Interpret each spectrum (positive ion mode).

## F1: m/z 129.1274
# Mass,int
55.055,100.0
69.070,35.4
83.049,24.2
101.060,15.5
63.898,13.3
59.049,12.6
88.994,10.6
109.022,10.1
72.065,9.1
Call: Ion formula probably C8H17O+. This spectrum alone may not be enough to confirm it. (p = 0.84).
Chance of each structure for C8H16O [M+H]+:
  1-Octen-3-ol, C=CC(O)CCCCC, p=17%
  2-Octanone, CCCCCCC(C)=O, p=5%
  5-Methylheptan-2-one, CCC(C)CCC(C)=O, p=3%
  not listed, p=75%
Fragment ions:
  m/z 55.055 C4H7+
  m/z 59.049 C3H7O+
  m/z 69.070 C5H9+

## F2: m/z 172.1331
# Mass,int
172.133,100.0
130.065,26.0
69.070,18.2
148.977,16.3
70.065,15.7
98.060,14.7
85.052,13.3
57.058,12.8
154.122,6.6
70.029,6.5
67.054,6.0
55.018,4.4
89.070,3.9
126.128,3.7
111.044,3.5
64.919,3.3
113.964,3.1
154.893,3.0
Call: Ion formula probably C9H18NO2+. (p = 0.85).
Fragment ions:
  m/z 55.018 C3H3O+
  m/z 67.054 C5H7+
  m/z 69.070 C5H9+
  m/z 70.029 C3H4NO+
  m/z 70.065 C4H8N+
  m/z 98.060 C5H8NO+
  m/z 126.128 C8H16N+
  m/z 154.122 C9H16NO+
  m/z 172.133 C9H18NO2+ (precursor)

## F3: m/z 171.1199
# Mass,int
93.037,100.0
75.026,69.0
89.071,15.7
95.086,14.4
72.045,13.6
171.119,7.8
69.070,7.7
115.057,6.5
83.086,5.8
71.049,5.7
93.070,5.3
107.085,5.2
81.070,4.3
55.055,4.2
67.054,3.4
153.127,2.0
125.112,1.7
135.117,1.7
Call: The ion is C10H19S+. Some main peaks are unassigned, so the spectrum may be mixed.

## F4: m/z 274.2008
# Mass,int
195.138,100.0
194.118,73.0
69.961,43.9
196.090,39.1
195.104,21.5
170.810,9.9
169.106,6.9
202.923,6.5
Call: Ion formula probably C14H28NO4+. (p = 0.88).
Fragment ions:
  m/z 194.118 C11H16NO2+
  m/z 195.138 C12H19O2+

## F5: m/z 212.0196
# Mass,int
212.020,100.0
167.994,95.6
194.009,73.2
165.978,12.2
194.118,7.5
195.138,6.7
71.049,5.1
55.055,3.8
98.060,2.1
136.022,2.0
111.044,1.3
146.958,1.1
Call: [M+H]+ of C9H9NOS2, probably 2-(1,3-benzothiazol-2-ylsulfanyl)ethanol, OCCSc1nc2ccccc2s1. Likely class: Benzothiazoles. (p = 0.79).
Chance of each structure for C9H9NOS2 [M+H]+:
  2-(1,3-benzothiazol-2-ylsulfanyl)ethanol, OCCSc1nc2ccccc2s1, p=79%
  not listed, p=21%
Fragment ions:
  m/z 71.049 C4H7O+
  m/z 165.978 C7H4NS2+
  m/z 167.994 C7H6NS2+
  m/z 194.009 C9H8NS2+
  m/z 212.020 C9H10NOS2+ (precursor)

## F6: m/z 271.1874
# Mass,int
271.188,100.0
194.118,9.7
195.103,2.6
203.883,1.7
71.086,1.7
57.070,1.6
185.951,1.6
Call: Low-mass fragments fit 71.086 C5H11+, 57.070 C4H9+. Formula: undetermined. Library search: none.

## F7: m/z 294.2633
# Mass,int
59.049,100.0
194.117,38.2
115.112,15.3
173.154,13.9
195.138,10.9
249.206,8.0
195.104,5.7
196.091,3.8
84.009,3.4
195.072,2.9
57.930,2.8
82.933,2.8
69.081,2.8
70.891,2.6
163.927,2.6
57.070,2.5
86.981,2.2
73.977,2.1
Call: Low-mass fragments fit 59.049 C3H7O+. Formula: undetermined. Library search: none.

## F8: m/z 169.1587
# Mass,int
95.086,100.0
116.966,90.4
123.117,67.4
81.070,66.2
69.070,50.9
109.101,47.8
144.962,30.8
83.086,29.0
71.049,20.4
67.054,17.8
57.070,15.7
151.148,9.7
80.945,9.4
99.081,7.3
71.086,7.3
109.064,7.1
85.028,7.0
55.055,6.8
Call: Ion C11H21O+, likely [M+H]+ of C11H20O; structure open. (p = 0.83).
Chance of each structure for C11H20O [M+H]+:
  4,8-Dimethylnona-3,7-dien-2-ol, CC(C)=CCCC(C)=CC(C)O, p=9%
  5,7-dimethylnon-5-en-2-one, CCC(C)C=C(C)CCC(C)=O, p=7%
  6,8-dimethylnon-5-en-2-one, CC(=O)CCC=C(C)CC(C)C, p=6%
  5-methyldec-5-en-2-one, CCCCC=C(C)CCC(C)=O, p=6%
  not listed, p=72%
Fragment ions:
  m/z 55.055 C4H7+
  m/z 57.070 C4H9+
  m/z 67.054 C5H7+
  m/z 69.070 C5H9+
  m/z 71.049 C4H7O+
  m/z 71.086 C5H11+
  m/z 81.070 C6H9+
  m/z 83.086 C6H11+
  m/z 95.086 C7H11+
  m/z 99.081 C6H11O+
  m/z 109.101 C8H13+
  m/z 123.117 C9H15+
  m/z 151.148 C11H19+
